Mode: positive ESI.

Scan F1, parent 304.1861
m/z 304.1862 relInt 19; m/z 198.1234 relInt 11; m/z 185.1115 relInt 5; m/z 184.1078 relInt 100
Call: Unknown. Eluted at 1.0 min.

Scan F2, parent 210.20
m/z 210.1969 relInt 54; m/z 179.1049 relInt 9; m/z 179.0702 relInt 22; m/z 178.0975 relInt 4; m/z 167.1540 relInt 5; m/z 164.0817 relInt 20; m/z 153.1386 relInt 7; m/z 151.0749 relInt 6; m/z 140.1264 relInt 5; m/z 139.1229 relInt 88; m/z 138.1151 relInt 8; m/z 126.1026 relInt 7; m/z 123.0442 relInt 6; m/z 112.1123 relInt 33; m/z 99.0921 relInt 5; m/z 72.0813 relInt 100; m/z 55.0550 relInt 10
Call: Unassigned. Eluted at 1.0 min.

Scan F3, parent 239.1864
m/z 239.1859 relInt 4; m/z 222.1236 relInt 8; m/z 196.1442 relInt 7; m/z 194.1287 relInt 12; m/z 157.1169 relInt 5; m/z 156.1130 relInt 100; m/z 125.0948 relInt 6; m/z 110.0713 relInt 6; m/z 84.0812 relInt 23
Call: Fragments with one fitting formula: 156.1130 C7H14N3O+, 110.0713 C5H8N3+, 84.0812 C5H10N+. Eluted at 1.0 min.

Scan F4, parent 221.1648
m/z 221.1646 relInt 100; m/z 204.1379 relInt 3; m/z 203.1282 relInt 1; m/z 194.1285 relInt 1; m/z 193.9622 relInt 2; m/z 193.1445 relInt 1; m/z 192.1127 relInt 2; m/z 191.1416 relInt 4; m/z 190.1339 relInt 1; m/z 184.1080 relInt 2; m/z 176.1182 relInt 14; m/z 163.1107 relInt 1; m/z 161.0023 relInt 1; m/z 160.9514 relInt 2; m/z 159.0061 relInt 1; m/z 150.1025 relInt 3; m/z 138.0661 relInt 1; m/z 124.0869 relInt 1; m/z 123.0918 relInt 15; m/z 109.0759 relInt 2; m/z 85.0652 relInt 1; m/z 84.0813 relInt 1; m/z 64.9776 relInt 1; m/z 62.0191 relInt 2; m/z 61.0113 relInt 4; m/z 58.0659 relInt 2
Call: Fragments with one fitting formula: 150.1025 C8H12N3+, 123.0918 C7H11N2+, 109.0759 C6H9N2+, 85.0652 C5H9O+, 84.0813 C5H10N+, 58.0659 C3H8N+. Eluted at 1.1 min.

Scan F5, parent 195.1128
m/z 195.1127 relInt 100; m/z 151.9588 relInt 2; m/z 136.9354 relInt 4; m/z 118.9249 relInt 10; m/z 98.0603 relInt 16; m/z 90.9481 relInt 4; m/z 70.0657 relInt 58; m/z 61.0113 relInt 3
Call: Fragments with one fitting formula: 98.0603 C5H8NO+, 70.0657 C4H8N+. Eluted at 1.1 min.

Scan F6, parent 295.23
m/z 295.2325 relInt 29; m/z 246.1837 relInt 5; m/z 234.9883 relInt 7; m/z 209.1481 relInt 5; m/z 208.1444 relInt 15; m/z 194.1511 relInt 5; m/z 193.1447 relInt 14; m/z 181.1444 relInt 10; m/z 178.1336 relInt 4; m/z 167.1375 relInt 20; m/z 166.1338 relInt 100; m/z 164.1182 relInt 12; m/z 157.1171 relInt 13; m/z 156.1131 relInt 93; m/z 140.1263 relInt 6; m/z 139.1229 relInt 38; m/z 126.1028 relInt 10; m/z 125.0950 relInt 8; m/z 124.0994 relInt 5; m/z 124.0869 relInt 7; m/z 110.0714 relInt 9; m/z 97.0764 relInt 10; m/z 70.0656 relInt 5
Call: No annotation. Eluted at 1.1 min.

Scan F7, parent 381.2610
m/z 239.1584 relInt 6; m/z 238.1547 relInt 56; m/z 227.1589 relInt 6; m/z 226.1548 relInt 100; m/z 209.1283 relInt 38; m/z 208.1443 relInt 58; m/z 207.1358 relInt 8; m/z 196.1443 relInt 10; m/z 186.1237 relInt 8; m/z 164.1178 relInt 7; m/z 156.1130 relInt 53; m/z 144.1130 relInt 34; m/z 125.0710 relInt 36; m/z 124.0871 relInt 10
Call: Fragments with one fitting formula: 164.1178 C9H14N3+, 156.1130 C7H14N3O+, 144.1130 C6H14N3O+, 125.0710 C6H9N2O+, 124.0871 C6H10N3+. Eluted at 1.1 min.

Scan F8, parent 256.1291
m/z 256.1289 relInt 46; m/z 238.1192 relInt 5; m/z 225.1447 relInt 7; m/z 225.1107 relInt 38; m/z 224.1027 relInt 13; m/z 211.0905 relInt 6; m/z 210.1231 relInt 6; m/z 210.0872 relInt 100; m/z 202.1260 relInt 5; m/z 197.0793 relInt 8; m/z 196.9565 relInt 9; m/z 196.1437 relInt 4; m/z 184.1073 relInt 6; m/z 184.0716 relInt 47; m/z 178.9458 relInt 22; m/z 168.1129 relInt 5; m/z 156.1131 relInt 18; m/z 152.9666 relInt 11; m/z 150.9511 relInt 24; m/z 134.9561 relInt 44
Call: Fragments with one fitting formula: 156.1131 C7H14N3O+. Eluted at 1.1 min.

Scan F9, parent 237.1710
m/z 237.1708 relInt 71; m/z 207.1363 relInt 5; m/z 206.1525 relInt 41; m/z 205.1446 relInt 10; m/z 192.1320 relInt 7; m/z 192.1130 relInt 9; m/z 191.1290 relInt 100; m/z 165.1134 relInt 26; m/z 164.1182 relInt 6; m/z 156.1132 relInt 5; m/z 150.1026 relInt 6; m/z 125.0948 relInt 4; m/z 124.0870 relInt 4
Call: Fragments with one fitting formula: 164.1182 C9H14N3+, 150.1026 C8H12N3+. Eluted at 1.1 min.

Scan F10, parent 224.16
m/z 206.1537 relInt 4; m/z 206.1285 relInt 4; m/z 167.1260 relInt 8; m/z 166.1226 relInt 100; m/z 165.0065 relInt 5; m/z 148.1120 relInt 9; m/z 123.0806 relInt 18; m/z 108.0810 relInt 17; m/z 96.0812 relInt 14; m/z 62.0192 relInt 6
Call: Not annotated. Eluted at 1.1 min.

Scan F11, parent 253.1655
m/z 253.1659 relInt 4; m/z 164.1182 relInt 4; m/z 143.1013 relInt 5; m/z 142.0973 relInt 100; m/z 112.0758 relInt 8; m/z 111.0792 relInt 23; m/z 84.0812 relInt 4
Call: Fragments with one fitting formula: 142.0973 C6H12N3O+, 112.0758 C6H10NO+. Eluted at 1.1 min.

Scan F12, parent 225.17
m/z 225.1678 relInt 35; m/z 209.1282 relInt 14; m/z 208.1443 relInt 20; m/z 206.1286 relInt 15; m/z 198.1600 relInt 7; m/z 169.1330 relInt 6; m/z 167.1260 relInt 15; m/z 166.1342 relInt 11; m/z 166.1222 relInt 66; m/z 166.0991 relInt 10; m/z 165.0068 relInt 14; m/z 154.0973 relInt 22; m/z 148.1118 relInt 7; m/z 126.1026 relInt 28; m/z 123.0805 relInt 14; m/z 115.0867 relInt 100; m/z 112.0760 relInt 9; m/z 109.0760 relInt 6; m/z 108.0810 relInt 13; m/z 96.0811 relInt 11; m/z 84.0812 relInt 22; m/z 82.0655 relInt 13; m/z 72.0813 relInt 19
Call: Fragments with one fitting formula: 166.1342 C9H16N3+, 154.0973 C7H12N3O+, 148.1118 C10H14N+, 126.1026 C6H12N3+, 115.0867 C5H11N2O+, 112.0760 C6H10NO+, 109.0760 C6H9N2+, 108.0810 C7H10N+, 96.0811 C6H10N+, 84.0812 C5H10N+, 82.0655 C5H8N+, 72.0813 C4H10N+. Eluted at 1.1 min.

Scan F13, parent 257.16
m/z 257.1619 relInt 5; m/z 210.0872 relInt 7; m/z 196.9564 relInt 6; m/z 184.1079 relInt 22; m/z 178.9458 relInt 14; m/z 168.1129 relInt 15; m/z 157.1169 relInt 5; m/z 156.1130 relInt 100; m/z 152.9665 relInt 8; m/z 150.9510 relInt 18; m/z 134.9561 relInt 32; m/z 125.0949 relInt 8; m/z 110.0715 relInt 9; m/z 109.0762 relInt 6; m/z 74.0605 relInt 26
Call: Fragments with one fitting formula: 168.1129 C8H14N3O+, 156.1130 C7H14N3O+, 110.0715 C5H8N3+, 109.0762 C6H9N2+, 74.0605 C3H8NO+. Eluted at 1.1 min.

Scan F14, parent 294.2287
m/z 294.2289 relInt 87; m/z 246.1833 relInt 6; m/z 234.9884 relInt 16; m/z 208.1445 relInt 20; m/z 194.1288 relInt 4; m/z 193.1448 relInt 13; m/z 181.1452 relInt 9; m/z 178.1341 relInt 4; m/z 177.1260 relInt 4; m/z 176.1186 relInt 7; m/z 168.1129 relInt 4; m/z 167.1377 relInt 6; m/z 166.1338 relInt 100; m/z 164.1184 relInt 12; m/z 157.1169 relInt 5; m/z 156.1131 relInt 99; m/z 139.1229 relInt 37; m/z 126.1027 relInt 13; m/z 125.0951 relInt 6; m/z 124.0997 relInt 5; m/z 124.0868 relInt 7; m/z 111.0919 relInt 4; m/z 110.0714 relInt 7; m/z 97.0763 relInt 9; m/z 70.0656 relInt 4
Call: Fragments with one fitting formula: 166.1338 C9H16N3+, 164.1184 C9H14N3+, 156.1131 C7H14N3O+, 139.1229 C8H15N2+, 126.1027 C6H12N3+, 124.0868 C6H10N3+, 110.0714 C5H8N3+, 97.0763 C5H9N2+. Eluted at 1.2 min.

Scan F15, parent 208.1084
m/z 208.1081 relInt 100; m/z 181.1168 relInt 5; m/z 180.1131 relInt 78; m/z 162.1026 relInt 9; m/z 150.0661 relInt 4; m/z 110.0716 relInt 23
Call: Fragments with one fitting formula: 162.1026 C9H12N3+, 110.0716 C5H8N3+. Eluted at 1.2 min.

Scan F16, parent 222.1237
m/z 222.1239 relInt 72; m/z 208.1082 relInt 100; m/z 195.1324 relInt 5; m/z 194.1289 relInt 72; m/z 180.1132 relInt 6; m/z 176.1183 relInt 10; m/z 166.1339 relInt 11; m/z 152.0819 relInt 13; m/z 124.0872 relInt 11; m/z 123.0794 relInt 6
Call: Fragments with one fitting formula: 166.1339 C9H16N3+, 152.0819 C7H10N3O+, 124.0872 C6H10N3+. Eluted at 1.2 min.

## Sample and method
Organism: Euphorbiaceae
Instrument: Q-Exactive Plus
Study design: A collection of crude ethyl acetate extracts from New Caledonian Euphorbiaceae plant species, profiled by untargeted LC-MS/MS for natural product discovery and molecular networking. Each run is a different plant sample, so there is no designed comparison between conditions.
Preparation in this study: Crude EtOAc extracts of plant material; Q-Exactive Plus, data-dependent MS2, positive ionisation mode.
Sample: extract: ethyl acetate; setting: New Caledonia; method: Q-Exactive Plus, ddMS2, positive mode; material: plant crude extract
Project: New Caledonian Euphorbiaceae part1
